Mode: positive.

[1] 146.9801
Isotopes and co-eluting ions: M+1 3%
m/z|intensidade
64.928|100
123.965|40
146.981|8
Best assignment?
Reads as inorganic or metal-containing ion. Confidence 0.65. RT 0.0 min. Energy setting: 53.

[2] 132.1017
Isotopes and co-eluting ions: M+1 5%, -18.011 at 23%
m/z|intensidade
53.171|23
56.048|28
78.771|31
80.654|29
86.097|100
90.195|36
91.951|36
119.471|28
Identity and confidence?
Ion C6H14NO2+, likely [M+H]+ of C6H13NO2; structure open. Some main peaks are unassigned, so the spectrum may be mixed. RT 0.1 min. Energy setting: 53.

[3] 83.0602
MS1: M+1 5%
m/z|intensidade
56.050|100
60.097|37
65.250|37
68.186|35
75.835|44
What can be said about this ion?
Composition C4H7N2+; not identified further. A better scan would help confirm this. Some main peaks are unassigned, so the spectrum may be mixed. RT 0.1 min. Energy setting: 53.

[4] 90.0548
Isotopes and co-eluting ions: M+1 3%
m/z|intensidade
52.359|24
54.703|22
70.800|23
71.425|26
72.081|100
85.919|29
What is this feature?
Composition C3H8NO2+; not identified further. A better scan would help confirm this. Some main peaks are unassigned, so the spectrum may be mixed. RT 0.1 min. Energy setting: 53.

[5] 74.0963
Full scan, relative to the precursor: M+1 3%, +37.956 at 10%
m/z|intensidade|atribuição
58.066|10|C3H8N+ (loss of CH4)
58.356|4|
59.073|14|
74.097|100|C4H12N+ precursor
What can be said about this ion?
Composition C4H12N+; not identified further. Likely class: Organonitrogen compounds. Confidence 1.00. RT 0.1 min. Energy setting: 53.
Possible structures (probability): Tetramethylammonium, C[N+](C)(C)C as [M]+: 0.30; N,N-Dimethylethylamine, CCN(C)C as [M+H]+: 0.09; something else: 0.61

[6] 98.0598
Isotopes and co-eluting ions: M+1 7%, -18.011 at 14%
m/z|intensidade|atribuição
54.123|5|
67.018|5|C4H3O+ (loss of CH5N)
70.065|11|C4H8N+ (loss of CO)
70.237|5|
77.781|5|
98.060|100|C5H8NO+ precursor
What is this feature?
Composition C5H8NO+; not identified further. A better scan would help confirm this. Confidence 0.98. RT 0.1 min. Energy setting: 53.
Possible structures (probability): Proline, O=C(O)C1CCCN1 as [M+H-H2O]+: 0.11; 5-methyl-2,3-dihydropyrrol-4-one, CC1=NCCC1=O as [M+H]+: 0.04; something else: 0.85

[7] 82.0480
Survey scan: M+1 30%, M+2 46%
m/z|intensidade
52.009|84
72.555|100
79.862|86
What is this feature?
Composition C4H5N2+; not identified further. The selected precursor is its M+1 isotope peak. RT 0.1 min. Energy setting: 53.

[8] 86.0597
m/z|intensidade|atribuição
56.050|15|C3H6N+ (loss of CH2O)
58.066|51|C3H8N+ (loss of CO)
71.073|52|
86.060|100|C4H8NO+ precursor
Annotation?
Ion C4H8NO+, likely [M+H]+ of C4H7NO; structure open. Confidence 0.88. The spectrum may be mixed. RT 0.1 min. Energy setting: 53.
Possible structures for C4H7NO [M+H]+ (probability): 2-Pyrrolidinone, OC1=NCCC1: 0.13; 1-(aziridin-1-yl)ethanone, CC(=O)N1CC1: 0.04; something else: 0.83

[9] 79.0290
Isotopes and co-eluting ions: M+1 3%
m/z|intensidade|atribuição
52.019|100|C3H2N+ (loss of HCN)
52.938|17|
57.191|13|
63.834|13|
67.584|15|
Which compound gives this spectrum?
Ion C4H3N2+, likely [M+H]+ of C4H2N2; structure open. A better scan would help confirm this. Confidence 0.79. RT 0.1 min. Energy setting: 53.

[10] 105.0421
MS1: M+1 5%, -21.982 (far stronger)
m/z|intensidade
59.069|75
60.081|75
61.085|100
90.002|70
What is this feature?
Composition C4H6N2Na+; not identified further. This ion alone may not settle the call. Some main peaks are unassigned, so the spectrum may be mixed. RT 0.1 min. Energy setting: 53.

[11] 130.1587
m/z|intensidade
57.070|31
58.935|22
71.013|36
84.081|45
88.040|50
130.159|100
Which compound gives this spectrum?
Tentative composition C8H20N+. Some main peaks are unassigned, so the spectrum may be mixed. The spectrum may be mixed. RT 0.1 min. Energy setting: 53.

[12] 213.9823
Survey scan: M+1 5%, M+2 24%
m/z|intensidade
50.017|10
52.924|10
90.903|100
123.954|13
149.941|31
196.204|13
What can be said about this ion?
Reads as inorganic or metal-containing ion. Confidence 0.65. RT 0.2 min. Energy setting: 53.

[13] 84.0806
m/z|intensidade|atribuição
53.515|31|
56.050|100|C3H6N+ (loss of C2H4)
57.482|34|
63.213|32|
84.081|51|C5H10N+ precursor
What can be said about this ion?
Composition C5H10N+; not identified further. A better scan would help confirm this. Confidence 0.97. The spectrum may be mixed. RT 0.2 min. Energy setting: 53.

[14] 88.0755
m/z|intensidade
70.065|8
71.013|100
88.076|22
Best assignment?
Tentative composition C4H10NO+. Some main peaks are unassigned, so the spectrum may be mixed. The spectrum may be mixed. RT 0.2 min. Energy setting: 53.

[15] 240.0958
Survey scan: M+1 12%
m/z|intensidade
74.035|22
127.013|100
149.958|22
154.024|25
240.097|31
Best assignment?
Composition C13H17ClNO+; not identified further. The selected precursor is its M+2 isotope peak. RT 0.2 min. Energy setting: 53.

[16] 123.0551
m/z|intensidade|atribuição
80.050|49|C5H6N+ (loss of HNCO)
95.061|41|C5H7N2+ (loss of CO)
123.056|100|C6H7N2O+ precursor
Which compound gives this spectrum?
Composition C6H7N2O+; not identified further. A better scan would help confirm this. Confidence 0.98. The spectrum may be mixed. RT 0.2 min. Energy setting: 53.
Possible structures for C6H6N2O [M+H]+ (probability): Isonicotinamide, NC(=O)c1ccncc1: 0.07; 3a,6a-dihydro-1H-pyrrolo[3,4-b]pyrrol-4-one, O=C1N=CC2NC=CC12: 0.06; Nicotinamide, NC(=O)c1cccnc1: 0.04; something else: 0.83

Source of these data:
Organism: Rattus norvegicus
Mass spectrometer: Thermo Q Exactive Orbitrap
Health: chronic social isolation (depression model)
Time: 3 weeks treatment
Material: serum
Treatment: vehicle (saline)
Sample: group: Chronic social isolation; chromatography: HILIC; SeQuant ZIC-HILIC (150 x 2.1mm,5um)
Title: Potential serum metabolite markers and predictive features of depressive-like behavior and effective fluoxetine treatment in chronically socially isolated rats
